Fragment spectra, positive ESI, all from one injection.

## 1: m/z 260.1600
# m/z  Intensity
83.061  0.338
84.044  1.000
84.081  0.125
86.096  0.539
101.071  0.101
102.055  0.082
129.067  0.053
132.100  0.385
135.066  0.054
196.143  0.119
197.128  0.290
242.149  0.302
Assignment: [M+H]+ of C11H21N3O4; a weak lead is Gln-Leu, CC(C)CC(NC(=O)C(N)CCC(N)=O)C(=O)O or something close to it. Class: Carboxylic acids and derivatives. It comes off at 37 s.
Possible structures for C11H21N3O4 [M+H]+ (probability): Gln-Leu, CC(C)CC(NC(=O)C(N)CCC(N)=O)C(=O)O (0.55) | Gln-Ile, CCC(C)C(NC(=O)C(N)CCC(N)=O)C(=O)O (0.05) | not listed (0.40)

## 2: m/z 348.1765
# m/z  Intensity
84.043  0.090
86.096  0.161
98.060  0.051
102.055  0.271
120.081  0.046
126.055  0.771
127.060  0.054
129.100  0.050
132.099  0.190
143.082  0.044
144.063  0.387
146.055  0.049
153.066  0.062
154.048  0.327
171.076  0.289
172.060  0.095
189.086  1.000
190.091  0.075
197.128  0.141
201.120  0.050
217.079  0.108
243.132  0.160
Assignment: [M+H]+ of C14H25N3O7; a weak lead is Ser-Glu-Ile, CCC(C)C(NC(=O)C(CCC(=O)O)NC(=O)C(N)CO)C(=O)O or something close to it. It comes off at 55 s.
Possible structures for C14H25N3O7 [M+H]+ (probability): Ser-Glu-Leu, CC(C)CC(NC(=O)C(CCC(=O)O)NC(=O)C(N)CO)C(=O)O (0.24) | Ser-Glu-Ile, CCC(C)C(NC(=O)C(CCC(=O)O)NC(=O)C(N)CO)C(=O)O (0.07) | not listed (0.69)

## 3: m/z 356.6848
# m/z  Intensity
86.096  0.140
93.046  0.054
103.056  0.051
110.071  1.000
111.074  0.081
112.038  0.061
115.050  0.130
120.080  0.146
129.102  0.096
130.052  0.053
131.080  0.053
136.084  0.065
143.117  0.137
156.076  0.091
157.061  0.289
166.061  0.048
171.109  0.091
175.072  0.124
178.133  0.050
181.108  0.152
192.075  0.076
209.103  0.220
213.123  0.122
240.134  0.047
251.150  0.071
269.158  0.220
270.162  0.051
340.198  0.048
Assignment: Low-mass fragments fit 156.076 C6H10N3O2+, 120.080 C8H10N+, 115.050 C4H7N2O2+, 112.038 C5H6NO2+, 110.071 C5H8N3+, 86.096 C5H12N+. Possible markers: 110.071 (histidine immonium). It comes off at 176 s.

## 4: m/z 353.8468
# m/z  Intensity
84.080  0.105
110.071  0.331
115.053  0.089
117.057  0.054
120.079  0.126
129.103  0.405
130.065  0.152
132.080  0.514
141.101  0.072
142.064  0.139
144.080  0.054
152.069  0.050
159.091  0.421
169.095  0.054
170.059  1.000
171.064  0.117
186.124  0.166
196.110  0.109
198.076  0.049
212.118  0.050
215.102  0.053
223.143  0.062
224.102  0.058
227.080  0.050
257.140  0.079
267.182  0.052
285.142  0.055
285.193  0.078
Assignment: Low-mass fragments fit 144.080 C10H10N+, 132.080 C9H10N+, 130.065 C9H8N+, 129.103 C6H13N2O+, 115.053 C9H7+, 110.071 C5H8N3+. Possible markers: 130.065 (indole methylene), 110.071 (histidine immonium). It comes off at 177 s.

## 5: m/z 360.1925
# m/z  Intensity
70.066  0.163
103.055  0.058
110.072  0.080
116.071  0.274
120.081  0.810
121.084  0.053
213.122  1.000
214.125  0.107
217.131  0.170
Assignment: [M+H]+ of C19H25N3O4; probably Phe-Pro-Pro, NC(Cc1ccccc1)C(=O)N1CCCC1C(=O)N1CCCC1C(=O)O or a near isomer. Class: Polypeptides. It comes off at 179 s.
Possible structures for C19H25N3O4 [M+H]+ (probability): Phe-Pro-Pro, NC(Cc1ccccc1)C(=O)N1CCCC1C(=O)N1CCCC1C(=O)O (0.75) | not listed (0.25)

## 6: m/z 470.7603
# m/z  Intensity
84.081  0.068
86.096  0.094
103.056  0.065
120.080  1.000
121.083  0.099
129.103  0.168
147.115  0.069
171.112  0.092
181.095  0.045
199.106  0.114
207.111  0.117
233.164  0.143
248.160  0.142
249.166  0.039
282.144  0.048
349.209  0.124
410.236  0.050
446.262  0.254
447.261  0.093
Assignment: Low-mass fragments fit 86.096 C5H12N+, 84.081 C5H10N+. It comes off at 207 s.

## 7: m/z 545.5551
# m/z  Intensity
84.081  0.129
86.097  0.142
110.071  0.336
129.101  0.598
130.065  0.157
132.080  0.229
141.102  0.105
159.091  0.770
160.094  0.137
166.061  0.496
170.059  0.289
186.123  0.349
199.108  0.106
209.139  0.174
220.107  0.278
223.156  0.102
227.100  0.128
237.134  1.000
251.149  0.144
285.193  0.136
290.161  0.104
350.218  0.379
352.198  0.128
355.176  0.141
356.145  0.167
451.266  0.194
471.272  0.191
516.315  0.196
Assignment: Low-mass fragments fit 159.091 C10H11N2+, 141.102 C7H13N2O+, 132.080 C9H10N+, 130.065 C9H8N+, 110.071 C5H8N3+, 84.081 C5H10N+. Possible markers: 159.091 (tryptophan immonium), 130.065 (indole methylene), 110.071 (histidine immonium). It comes off at 223 s.

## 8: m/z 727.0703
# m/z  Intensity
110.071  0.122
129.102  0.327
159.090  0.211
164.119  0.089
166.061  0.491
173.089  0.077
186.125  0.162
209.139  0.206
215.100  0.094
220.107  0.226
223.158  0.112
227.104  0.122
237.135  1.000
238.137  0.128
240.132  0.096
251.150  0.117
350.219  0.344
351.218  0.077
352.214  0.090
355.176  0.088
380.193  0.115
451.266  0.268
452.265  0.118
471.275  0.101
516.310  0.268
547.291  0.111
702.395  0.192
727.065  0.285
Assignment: Low-mass fragments fit 129.102 C6H13N2O+, 110.071 C5H8N3+. It comes off at 223 s.

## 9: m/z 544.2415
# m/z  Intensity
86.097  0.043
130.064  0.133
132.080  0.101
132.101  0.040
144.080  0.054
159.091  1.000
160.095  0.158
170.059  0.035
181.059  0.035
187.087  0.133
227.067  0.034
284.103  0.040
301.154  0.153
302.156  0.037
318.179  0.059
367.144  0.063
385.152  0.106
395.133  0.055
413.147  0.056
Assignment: Ion C26H34N5O8+, likely [M+H]+ of C26H33N5O8; structure open. It comes off at 230 s.

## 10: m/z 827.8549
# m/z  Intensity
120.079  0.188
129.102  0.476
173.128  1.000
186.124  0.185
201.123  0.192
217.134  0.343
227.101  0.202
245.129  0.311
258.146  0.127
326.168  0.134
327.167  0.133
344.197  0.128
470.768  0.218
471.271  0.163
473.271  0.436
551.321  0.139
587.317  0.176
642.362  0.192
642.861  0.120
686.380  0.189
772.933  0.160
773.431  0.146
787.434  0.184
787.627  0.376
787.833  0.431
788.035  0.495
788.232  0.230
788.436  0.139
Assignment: Not annotated. It comes off at 248 s.

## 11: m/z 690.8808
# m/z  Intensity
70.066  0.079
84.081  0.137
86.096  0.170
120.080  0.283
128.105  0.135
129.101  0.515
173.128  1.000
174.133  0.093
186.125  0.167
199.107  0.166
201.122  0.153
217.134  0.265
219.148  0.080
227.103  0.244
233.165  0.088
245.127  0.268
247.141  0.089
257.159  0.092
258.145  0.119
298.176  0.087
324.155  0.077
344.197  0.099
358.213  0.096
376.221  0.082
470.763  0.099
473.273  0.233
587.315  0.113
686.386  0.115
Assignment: Low-mass fragments fit 86.096 C5H12N+, 84.081 C5H10N+, 70.066 C4H8N+. Possible markers: 86.096 (leucine or isoleucine immonium). It comes off at 249 s.

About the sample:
Organism or sample type: Homo sapiens
Mass spectrometer: impact
Study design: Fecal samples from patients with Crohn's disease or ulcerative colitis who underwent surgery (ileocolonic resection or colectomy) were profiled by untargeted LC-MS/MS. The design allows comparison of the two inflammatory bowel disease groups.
Clinical group: Crohn's disease
Material: feces
Treatment: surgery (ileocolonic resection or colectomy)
Title: SEED Grants - IBD Fecal
